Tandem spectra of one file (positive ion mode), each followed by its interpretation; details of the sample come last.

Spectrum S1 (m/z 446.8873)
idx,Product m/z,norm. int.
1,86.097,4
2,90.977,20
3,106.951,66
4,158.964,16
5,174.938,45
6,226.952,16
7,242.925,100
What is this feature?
Likely inorganic or metal-containing ion. (p = 0.80). Elutes at 19 s.

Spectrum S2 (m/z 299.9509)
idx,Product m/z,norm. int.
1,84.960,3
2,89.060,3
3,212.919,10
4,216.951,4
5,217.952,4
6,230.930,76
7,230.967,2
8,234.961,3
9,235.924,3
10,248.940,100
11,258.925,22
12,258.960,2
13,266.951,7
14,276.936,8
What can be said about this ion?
Likely inorganic or metal-containing ion. (p = 0.80). Elutes at 70 s.

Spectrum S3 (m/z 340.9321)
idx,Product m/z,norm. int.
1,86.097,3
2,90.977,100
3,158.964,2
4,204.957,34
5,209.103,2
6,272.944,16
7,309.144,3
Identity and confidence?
Likely inorganic or metal-containing ion. (p = 0.80). Elutes at 19 s.

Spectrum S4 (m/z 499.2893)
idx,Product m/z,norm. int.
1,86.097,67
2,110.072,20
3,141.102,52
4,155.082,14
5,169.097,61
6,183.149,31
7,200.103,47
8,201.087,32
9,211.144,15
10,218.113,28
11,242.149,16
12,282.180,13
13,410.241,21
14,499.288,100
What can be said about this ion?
Likely formula C22H38N6O7 ([M+H]+, ion C22H39N6O7+). Likely class: Polypeptides. (p = 0.86). Elutes at 22 s.
Chance of each structure for C22H38N6O7 [M+H]+: 0.13 CC(C)CC(NC(=O)C1CCCN1C(=O)C(C)N)C(=O)NC(CCC(N)=O)C(=O)NC(C)C(=O)O (in silico); 0.87 none of these
Peak formulas, by exact mass: 86.097 = C5H12N+; 110.072 = C5H8N3+; 141.102 = C7H13N2O+; 155.082 = C7H11N2O2+; 169.097 = C8H13N2O2+; 183.149 = C10H19N2O+; 200.103 = C8H14N3O3+; 201.087 = C8H13N2O4+; 211.144 = C11H19N2O2+; 218.113 = C8H16N3O4+; 242.149 = C11H20N3O3+; 410.241 = C19H32N5O5+ (loss of C3H7NO2); 499.288 = C22H39N6O7+ precursor

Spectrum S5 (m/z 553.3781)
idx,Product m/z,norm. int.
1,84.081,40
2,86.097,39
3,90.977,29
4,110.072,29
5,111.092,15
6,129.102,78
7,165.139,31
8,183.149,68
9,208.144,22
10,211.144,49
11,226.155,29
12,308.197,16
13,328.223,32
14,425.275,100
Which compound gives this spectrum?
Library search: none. No confident formula. By mass alone: 165.139 C10H17N2+, 111.092 C6H11N2+, 86.097 C5H12N+, 84.081 C5H10N+. Commonly read as 86.097 (leucine or isoleucine immonium), 84.081 (lysine or pipecolate immonium), though other structures fit. Elutes at 20 s.

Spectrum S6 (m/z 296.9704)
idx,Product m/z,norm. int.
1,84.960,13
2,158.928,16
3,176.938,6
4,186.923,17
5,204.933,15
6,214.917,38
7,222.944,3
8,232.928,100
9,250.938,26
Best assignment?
Likely inorganic or metal-containing ion. (p = 0.80). Elutes at 69 s.

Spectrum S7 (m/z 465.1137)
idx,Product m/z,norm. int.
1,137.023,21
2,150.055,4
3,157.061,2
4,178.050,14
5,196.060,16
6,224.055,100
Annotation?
Tentatively 2,3-dihydroxy-N-benzoylserine dimer, O=C(NC(COC(=O)C(CO)NC(=O)c1cccc(O)c1O)C(=O)O)c1cccc(O)c1O (C20H20N2O11, [M+H]+). (p = 0.58). Elutes at 238 s.
Chance of each structure for C20H20N2O11 [M+H]+: 0.58 2,3-dihydroxy-N-benzoylserine dimer, O=C(NC(COC(=O)C(CO)NC(=O)c1cccc(O)c1O)C(=O)O)c1cccc(O)c1O; 0.42 none of these
Peak formulas, by exact mass: 137.023 = C7H5O3+; 150.055 = C8H8NO2+; 178.050 = C9H8NO3+; 196.060 = C9H10NO4+; 224.055 = C10H10NO5+

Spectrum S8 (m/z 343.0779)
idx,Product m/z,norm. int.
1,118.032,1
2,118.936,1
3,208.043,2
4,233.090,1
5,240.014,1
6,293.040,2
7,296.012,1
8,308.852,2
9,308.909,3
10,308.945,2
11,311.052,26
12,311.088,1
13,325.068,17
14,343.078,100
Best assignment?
Likely formula C14H18N2O4S2 ([M+H]+, ion C14H19N2O4S2+). (p = 0.71). Elutes at 116 s.
Peak formulas, by exact mass: 118.032 = C4H8NOS+; 208.043 = C10H10NO2S+; 293.040 = C13H13N2O2S2+ (loss of CH6O2); 311.052 = C13H15N2O3S2+ (loss of CH4O); 325.068 = C14H17N2O3S2+ (loss of H2O); 343.078 = C14H19N2O4S2+ precursor

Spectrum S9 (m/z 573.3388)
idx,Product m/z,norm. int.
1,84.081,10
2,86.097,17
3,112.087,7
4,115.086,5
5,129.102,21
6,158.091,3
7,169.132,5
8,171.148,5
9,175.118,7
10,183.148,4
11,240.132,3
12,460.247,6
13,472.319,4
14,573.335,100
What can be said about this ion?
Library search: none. No confident formula. By mass alone: 115.086 C5H11N2O+, 112.087 C5H10N3+, 86.097 C5H12N+, 84.081 C5H10N+. Commonly read as 86.097 (leucine or isoleucine immonium), 84.081 (lysine or pipecolate immonium), though other structures fit. Elutes at 22 s.

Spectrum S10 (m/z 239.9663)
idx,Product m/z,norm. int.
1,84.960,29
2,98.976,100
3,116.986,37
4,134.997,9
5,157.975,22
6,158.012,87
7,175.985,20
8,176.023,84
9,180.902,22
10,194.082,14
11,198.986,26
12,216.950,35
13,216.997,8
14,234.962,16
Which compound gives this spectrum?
Likely inorganic or metal-containing ion. (p = 0.80). Elutes at 70 s.

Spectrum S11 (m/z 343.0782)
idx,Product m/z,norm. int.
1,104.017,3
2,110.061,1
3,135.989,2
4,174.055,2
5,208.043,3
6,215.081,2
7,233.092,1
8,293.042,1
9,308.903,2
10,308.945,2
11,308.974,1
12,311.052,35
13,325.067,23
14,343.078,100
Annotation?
Likely formula C14H18N2O4S2 ([M+H]+, ion C14H19N2O4S2+). (p = 0.74). Elutes at 95 s.
Peak formulas, by exact mass: 104.017 = C3H6NOS+; 135.989 = C3H6NOS2+; 174.055 = C10H8NO2+; 208.043 = C10H10NO2S+; 215.081 = C12H11N2O2+; 311.052 = C13H15N2O3S2+ (loss of CH4O); 325.067 = C14H17N2O3S2+ (loss of H2O); 343.078 = C14H19N2O4S2+ precursor

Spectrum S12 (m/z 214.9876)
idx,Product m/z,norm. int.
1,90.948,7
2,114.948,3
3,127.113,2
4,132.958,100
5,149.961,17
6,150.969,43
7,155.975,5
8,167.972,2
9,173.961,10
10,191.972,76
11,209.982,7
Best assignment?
Likely inorganic or metal-containing ion. (p = 0.80). Elutes at 37 s.

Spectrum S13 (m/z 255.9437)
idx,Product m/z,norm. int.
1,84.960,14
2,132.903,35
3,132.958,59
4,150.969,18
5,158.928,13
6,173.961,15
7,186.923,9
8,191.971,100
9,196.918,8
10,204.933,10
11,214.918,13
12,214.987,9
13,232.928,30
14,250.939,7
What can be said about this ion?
Likely inorganic or metal-containing ion. (p = 0.80). Elutes at 68 s.

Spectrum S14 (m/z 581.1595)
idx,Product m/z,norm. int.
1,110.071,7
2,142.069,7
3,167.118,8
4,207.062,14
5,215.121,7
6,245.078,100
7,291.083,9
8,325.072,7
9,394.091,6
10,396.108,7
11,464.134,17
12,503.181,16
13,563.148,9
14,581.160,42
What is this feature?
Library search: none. Formula candidates: C29H29N2O9S+, score 0.25. Elutes at 22 s.

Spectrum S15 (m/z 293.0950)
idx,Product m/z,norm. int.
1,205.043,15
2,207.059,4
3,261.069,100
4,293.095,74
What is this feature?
Tentative composition C14H17N2O3S+. (p = 0.78). Elutes at 56 s.
Chance of each structure for C14H16N2O3S [M+H]+: 0.25 COC(=O)C(C)Sc1nccn1-c1cccc(OC)c1; 0.04 COC(=O)C(C)Sc1nccn1-c1ccc(OC)cc1; 0.71 none of these
Peak formulas, by exact mass: 205.043 = C10H9N2OS+ (loss of C4H8O2); 261.069 = C13H13N2O2S+ (loss of CH4O); 293.095 = C14H17N2O3S+ precursor

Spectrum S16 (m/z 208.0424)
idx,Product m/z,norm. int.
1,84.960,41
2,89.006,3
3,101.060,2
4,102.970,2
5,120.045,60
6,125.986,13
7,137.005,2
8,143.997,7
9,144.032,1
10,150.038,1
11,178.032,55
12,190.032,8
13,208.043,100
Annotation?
Likely formula C10H9NO2S ([M+H]+, ion C10H10NO2S+). (p = 0.86). Elutes at 249 s.
Chance of each structure for C10H9NO2S [M+H]+: 0.10 2-(2-hydroxyphenyl)-4,5-dihydro-1,3-thiazole-4-carbaldehyde, O=CC1CSC(c2ccccc2O)=N1; 0.07 2-[5-(hydroxymethyl)-1,3-thiazol-2-yl]phenol, OCc1cnc(-c2ccccc2O)s1; 0.83 none of these
Peak formulas, by exact mass: 89.006 = C3H5OS+; 120.045 = C7H6NO+ (loss of C3H4OS); 178.032 = C9H8NOS+ (loss of CH2O); 190.032 = C10H8NOS+ (loss of H2O); 208.043 = C10H10NO2S+ precursor

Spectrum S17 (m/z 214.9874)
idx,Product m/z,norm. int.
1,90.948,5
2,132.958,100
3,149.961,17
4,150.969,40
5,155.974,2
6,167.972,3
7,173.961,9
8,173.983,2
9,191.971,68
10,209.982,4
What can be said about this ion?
Likely inorganic or metal-containing ion. (p = 0.80). Elutes at 62 s.

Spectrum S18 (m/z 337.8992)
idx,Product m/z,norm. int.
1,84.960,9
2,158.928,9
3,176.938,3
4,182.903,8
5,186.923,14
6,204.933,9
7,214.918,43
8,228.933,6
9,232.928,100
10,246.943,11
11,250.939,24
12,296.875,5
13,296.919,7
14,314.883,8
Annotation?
Likely inorganic or metal-containing ion. (p = 0.80). Elutes at 70 s.

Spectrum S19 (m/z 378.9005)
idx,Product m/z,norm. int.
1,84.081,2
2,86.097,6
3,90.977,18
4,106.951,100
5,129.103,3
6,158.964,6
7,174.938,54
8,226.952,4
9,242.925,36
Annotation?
Likely inorganic or metal-containing ion. (p = 0.80). Elutes at 20 s.

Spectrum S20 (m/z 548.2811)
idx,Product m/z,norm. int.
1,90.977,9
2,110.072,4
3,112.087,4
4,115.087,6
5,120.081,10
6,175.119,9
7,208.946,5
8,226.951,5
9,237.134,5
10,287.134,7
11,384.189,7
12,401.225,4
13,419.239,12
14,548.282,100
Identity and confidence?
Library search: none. No confident formula. Precursor loses C5H7NO3 to 419.239. By mass alone: 120.081 C8H10N+, 115.087 C5H11N2O+. Commonly read as 120.081 (phenylalanine immonium), though other structures fit. Elutes at 20 s.

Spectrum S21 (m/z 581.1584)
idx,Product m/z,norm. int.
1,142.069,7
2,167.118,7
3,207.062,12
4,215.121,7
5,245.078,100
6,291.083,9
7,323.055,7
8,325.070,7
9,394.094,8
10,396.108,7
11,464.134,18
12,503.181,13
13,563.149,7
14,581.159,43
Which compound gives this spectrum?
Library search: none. Formula candidates: C29H29N2O9S+, score 0.14. Elutes at 48 s.

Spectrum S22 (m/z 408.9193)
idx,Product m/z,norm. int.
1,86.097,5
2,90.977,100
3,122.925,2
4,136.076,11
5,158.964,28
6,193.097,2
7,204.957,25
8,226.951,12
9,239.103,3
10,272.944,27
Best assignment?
Likely inorganic or metal-containing ion. (p = 0.80). Elutes at 19 s.

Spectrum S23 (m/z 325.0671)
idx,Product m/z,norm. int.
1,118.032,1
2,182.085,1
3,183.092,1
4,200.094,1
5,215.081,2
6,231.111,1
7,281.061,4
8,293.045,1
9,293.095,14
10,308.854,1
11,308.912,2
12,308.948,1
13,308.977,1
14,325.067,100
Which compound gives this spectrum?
Tentative composition C14H17N2O3S2+. Another ion of the same compound would help confirm this. (p = 0.70). Elutes at 95 s.
Peak formulas, by exact mass: 118.032 = C4H8NOS+; 183.092 = C12H11N2+; 215.081 = C12H11N2O2+; 293.095 = C14H17N2O3S+ (loss of S); 325.067 = C14H17N2O3S2+ precursor

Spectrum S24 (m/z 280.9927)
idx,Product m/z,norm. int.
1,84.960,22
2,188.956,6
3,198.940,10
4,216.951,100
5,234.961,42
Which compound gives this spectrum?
Likely inorganic or metal-containing ion. (p = 0.80). Elutes at 70 s.

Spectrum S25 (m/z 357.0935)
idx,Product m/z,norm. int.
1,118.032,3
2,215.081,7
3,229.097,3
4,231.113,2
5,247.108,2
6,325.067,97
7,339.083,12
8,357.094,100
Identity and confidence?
Likely formula C15H20N2O4S2 ([M+H]+, ion C15H21N2O4S2+). (p = 0.71). Elutes at 188 s.
Chance of each structure for C15H20N2O4S2 [M+H]+: 0.07 bisdethiobis(methylthio)gliotoxin, CSC1(CO)C(=O)N2C3C(=CC=CC3O)CC2(SC)C(=O)N1C; 0.04 COCCN1C(=S)N(c2ccccc2OC)C2CS(=O)(=O)CC21; 0.89 none of these
Peak formulas, by exact mass: 215.081 = C12H11N2O2+; 325.067 = C14H17N2O3S2+ (loss of CH4O); 339.083 = C15H19N2O3S2+ (loss of H2O); 357.094 = C15H21N2O4S2+ precursor

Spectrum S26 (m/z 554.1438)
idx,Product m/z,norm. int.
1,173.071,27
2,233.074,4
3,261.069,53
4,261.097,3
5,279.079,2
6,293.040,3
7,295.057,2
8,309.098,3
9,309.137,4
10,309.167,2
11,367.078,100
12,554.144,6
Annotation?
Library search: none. Formula candidates: C23H28N3O11S+, score 0.14. Elutes at 245 s.

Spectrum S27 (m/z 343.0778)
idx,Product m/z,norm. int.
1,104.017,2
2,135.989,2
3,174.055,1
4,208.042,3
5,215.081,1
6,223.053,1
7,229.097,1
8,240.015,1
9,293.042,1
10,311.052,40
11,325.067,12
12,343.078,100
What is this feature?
Likely formula C14H18N2O4S2 ([M+H]+, ion C14H19N2O4S2+). (p = 0.74). Elutes at 146 s.
Peak formulas, by exact mass: 104.017 = C3H6NOS+; 135.989 = C3H6NOS2+; 208.042 = C10H10NO2S+; 311.052 = C13H15N2O3S2+ (loss of CH4O); 325.067 = C14H17N2O3S2+ (loss of H2O); 343.078 = C14H19N2O4S2+ precursor

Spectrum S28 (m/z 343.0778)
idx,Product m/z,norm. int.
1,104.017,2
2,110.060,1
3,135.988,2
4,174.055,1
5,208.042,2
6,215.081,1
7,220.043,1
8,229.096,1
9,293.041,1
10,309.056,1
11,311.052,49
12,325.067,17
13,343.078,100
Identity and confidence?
Likely formula C14H18N2O4S2 ([M+H]+, ion C14H19N2O4S2+). (p = 0.74). Elutes at 177 s.
Peak formulas, by exact mass: 208.042 = C10H10NO2S+; 311.052 = C13H15N2O3S2+ (loss of CH4O); 325.067 = C14H17N2O3S2+ (loss of H2O); 343.078 = C14H19N2O4S2+ precursor

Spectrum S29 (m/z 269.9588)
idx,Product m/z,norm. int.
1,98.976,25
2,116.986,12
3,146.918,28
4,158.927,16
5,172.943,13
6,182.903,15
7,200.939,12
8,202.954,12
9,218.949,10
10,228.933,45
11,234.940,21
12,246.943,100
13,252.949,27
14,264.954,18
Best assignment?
Likely inorganic or metal-containing ion. (p = 0.80). Elutes at 70 s.

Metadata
Source: Escherichia coli
Instrument: Q Exactive
Sample metadata: strain: Nissle; method: native metabolomics; material: culture extract; treatment: domoic acid
Dataset: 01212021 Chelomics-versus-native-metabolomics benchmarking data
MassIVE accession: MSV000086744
